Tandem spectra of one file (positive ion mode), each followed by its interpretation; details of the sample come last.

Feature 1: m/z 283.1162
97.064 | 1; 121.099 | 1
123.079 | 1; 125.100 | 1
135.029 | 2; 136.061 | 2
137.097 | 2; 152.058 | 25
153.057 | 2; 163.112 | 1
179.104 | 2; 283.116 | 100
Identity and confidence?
Fragments with one fitting formula: 137.097 C9H13O+. No formula scored well. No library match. RT 0.3 min.

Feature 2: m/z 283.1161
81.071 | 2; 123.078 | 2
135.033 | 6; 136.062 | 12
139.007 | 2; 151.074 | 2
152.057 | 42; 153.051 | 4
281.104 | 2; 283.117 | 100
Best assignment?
Fragments with one fitting formula: 81.071 C6H9+. No formula scored well. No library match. RT 0.4 min.

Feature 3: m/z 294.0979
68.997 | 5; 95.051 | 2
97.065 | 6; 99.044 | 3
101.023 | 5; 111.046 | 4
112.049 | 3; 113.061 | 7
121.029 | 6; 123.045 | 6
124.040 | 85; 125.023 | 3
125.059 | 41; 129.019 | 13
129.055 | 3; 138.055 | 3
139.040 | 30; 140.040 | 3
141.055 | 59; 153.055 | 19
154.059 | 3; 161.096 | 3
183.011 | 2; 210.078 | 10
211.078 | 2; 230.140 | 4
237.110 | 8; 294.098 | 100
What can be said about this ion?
Fragments with one fitting formula: 153.055 C8H9O3+, 139.040 C7H7O3+, 124.040 C6H6NO2+. No formula scored well. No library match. RT 0.4 min.

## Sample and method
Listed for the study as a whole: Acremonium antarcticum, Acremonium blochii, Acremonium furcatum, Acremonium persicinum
Instrument: impact HD
Preparation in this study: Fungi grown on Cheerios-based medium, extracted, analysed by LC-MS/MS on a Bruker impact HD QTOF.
Medium: Cheerios-based medium
Method: LC-MS/MS, Bruker impact HD
Data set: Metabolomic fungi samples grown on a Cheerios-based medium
